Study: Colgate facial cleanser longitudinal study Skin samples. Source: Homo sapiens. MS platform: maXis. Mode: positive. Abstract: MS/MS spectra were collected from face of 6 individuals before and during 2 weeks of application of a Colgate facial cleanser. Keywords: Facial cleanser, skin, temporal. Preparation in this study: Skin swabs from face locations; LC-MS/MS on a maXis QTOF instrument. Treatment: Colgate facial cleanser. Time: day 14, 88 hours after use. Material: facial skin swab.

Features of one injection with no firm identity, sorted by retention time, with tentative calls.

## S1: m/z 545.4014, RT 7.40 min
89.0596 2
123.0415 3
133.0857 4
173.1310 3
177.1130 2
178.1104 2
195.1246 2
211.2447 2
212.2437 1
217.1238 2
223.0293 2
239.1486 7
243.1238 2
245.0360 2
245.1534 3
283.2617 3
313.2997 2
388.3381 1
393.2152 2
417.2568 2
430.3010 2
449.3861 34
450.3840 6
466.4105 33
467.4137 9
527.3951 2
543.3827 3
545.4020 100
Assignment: Ion formula probably C28H58NaO8+. Another ion of the same compound would help confirm this.

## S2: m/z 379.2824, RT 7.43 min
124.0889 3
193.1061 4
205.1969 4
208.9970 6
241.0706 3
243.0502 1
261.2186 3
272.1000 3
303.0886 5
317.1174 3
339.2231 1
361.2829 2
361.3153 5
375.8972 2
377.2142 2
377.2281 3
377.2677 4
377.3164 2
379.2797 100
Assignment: Composition C21H40NaO4+; not identified further. Another ion of the same compound would help confirm this.

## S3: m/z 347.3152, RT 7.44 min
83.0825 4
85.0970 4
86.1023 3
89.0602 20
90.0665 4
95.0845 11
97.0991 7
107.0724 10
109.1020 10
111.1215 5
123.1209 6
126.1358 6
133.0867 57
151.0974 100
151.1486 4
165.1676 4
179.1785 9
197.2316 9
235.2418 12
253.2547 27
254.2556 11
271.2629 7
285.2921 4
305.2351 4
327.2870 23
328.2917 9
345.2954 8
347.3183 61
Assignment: Tentative formulas, best first: C20H43O4+ (score 0.72, explains 57%). If right, neutral C20H42O4, [M+H]+. Assuming C20H43O4+: assigned ions: 271.2629 C17H35O2+, 235.2418 C17H31+, 179.1785 C13H23+, 151.0974 C6H15O4+, 109.1020 C8H13+, 95.0845 C7H11+. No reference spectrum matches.

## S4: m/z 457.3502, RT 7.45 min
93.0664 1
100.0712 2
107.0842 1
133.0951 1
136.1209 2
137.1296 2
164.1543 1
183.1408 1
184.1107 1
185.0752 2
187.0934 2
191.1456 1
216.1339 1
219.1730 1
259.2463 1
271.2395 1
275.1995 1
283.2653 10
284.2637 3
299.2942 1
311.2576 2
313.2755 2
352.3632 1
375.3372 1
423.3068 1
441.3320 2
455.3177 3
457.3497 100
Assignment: Composition C24H50NaO6+; not identified further. Another ion of the same compound would help confirm this.

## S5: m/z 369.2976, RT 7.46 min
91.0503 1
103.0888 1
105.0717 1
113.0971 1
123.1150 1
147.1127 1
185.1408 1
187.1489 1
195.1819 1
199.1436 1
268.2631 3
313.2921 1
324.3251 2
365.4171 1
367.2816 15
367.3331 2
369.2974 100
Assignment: Ion formula probably C22H41O4+. This scan alone may not settle the call.

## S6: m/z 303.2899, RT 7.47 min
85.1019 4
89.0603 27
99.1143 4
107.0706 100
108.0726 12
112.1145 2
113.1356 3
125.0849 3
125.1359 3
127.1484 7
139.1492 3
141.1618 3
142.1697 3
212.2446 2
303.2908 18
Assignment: Ion formula probably C18H39O3+. May be an in-source fragment. Estimated probability 0.59.
Annotated peaks: m/z 85.1019 C6H13+ | m/z 107.0706 C4H11O3+ | m/z 127.1484 C9H19+ | m/z 303.2908 C18H39O3+ precursor

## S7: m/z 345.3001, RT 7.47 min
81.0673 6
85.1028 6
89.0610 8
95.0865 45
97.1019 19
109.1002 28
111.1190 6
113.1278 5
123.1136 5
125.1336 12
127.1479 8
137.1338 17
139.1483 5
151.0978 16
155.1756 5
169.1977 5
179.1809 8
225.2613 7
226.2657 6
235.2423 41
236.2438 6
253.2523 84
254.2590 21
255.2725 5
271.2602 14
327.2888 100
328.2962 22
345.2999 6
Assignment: A weak lead: MG 17:0, C20H40O4, [M+H]+. Estimated probability 0.57.
Annotated peaks: m/z 95.0865 C7H11+ | m/z 97.1019 C7H13+ | m/z 109.1002 C8H13+ | m/z 125.1336 C9H17+ | m/z 127.1479 C9H19+ | m/z 139.1483 C10H19+ | m/z 235.2423 C17H31+ | m/z 253.2523 C17H33O+ | m/z 327.2888 C20H39O3+ | m/z 345.2999 C20H41O4+ precursor

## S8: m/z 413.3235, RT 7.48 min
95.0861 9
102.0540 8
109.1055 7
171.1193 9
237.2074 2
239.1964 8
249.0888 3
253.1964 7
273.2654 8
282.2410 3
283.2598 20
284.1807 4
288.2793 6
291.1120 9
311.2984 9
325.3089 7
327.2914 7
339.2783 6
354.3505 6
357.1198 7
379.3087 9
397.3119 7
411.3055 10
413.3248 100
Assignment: Ion formula probably C22H46NaO5+. Another ion of the same compound would help confirm this.

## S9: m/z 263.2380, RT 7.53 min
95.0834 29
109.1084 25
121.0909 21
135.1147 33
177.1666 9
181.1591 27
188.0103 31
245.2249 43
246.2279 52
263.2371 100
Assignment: Composition C18H31O+; not identified further. This scan alone may not settle the call. Some main peaks are unassigned, so the spectrum may be mixed.

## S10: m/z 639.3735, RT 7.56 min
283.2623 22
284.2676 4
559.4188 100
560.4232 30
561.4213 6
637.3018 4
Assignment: C29H60NaO11S+; most likely C29H60O11S as [M+Na]+. No structure assigned. Estimated probability 0.72.
Ranked candidates for C29H60O11S [M+Na]+: CCCCCCCCCCCCCCCOCCOCCOCCOCCOCCOCCOCCOS(=O)(=O)O (in silico) (0.14) | CCCCCCCCCCCCCCCCOCCOCCOCCOCCOCCOCC(O)COS(=O)(=O)O (in silico) (0.03) | not listed (0.83)
Annotated peaks: m/z 283.2623 C18H35O2+ | m/z 559.4188 C29H60NaO8+

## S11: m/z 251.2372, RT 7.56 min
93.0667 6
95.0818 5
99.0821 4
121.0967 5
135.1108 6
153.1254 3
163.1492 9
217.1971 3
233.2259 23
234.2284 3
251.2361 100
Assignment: Composition C17H31O+; not identified further. This scan alone may not settle the call.

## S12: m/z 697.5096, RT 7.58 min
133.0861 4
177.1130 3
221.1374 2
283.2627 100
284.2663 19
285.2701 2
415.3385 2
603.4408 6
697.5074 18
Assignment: [M+H]+ of C36H72O12; a weak lead is CCCCCCCCCCCCCCCC(=O)OCCOCCOCCOCCOCCOCCOCCOCCOCCOCCO or something close to it. Likely class: Fatty Acyls. Estimated probability 0.64.
Ranked candidates for C36H72O12 [M+H]+: CCCCCCCCCCCCCCCC(=O)OCCOCCOCCOCCOCCOCCOCCOCCOCCOCCO (0.64) | not listed (0.36)
Annotated peaks: m/z 133.0861 C6H13O3+ | m/z 283.2627 C18H35O2+ | m/z 603.4408 C33H63O9+ | m/z 697.5074 C36H73O12+ precursor

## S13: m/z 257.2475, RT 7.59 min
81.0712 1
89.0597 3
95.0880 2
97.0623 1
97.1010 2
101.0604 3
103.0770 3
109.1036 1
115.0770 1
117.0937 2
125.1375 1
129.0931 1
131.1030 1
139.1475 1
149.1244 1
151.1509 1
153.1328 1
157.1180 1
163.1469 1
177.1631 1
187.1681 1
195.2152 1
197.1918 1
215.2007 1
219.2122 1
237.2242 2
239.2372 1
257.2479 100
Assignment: Composition C16H33O2+; not identified further.

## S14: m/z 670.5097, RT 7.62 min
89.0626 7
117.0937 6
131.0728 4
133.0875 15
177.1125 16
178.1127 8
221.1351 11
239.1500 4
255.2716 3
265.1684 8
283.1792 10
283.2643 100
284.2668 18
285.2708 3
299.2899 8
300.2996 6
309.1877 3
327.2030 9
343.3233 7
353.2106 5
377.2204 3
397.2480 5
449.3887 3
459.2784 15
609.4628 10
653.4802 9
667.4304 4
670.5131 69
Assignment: Ion formula probably C34H72NO11+. Estimated probability 0.50.
Ranked candidates for C34H68O11 [M+NH4]+: CC(C)(C)CC(C)(C)C1CCC(OCCOCCOCCOCCOCCOCCOCCOCCOCCOCCO)CC1 (0.09) | CCCCCCCCCCCCCCCC(=O)OCCOCCOCCOCCOCCOCCOCCOCCOCCO (0.04) | not listed (0.87)
Annotated peaks: m/z 177.1125 C8H17O4+ | m/z 283.2643 C18H35O2+ | m/z 353.2106 C23H29O3+ | m/z 459.2784 C20H43O11+ | m/z 653.4802 C34H69O11+ | m/z 670.5131 C34H72NO11+ precursor

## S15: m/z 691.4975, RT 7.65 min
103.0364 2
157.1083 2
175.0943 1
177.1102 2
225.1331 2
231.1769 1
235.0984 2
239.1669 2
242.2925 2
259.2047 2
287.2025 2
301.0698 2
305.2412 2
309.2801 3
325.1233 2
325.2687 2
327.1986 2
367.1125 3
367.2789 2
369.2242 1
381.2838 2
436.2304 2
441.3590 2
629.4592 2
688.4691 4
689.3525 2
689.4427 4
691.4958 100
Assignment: Ion formula probably C35H72NaO11+. Another ion of the same compound would help confirm this.

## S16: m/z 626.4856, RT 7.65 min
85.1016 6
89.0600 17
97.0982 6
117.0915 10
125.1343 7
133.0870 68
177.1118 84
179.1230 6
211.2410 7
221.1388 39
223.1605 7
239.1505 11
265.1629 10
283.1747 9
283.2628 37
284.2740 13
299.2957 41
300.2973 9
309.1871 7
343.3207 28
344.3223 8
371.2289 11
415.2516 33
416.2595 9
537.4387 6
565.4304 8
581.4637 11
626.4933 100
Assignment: Ion formula probably C33H69O10+. What was isolated is the M+1 isotope of that ion. Estimated probability 0.53.

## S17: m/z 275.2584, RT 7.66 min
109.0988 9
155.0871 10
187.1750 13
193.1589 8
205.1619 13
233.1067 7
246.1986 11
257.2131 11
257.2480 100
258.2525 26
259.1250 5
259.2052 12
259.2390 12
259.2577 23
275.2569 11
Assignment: Ion formula probably C16H35O3+. This scan alone may not settle the call.

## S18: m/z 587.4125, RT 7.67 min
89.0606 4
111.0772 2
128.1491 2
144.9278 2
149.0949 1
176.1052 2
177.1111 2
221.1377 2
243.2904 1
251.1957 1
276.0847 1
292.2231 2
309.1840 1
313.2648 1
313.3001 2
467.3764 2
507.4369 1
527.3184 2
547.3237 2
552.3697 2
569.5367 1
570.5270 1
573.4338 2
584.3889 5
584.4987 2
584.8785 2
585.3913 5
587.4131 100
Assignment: Ion formula probably C30H60NaO9+. This scan alone may not settle the call.

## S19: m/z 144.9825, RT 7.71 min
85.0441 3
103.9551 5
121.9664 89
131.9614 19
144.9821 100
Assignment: Reads as chromium adduct ion (CrC2H7NO3+). Estimated probability 0.86.
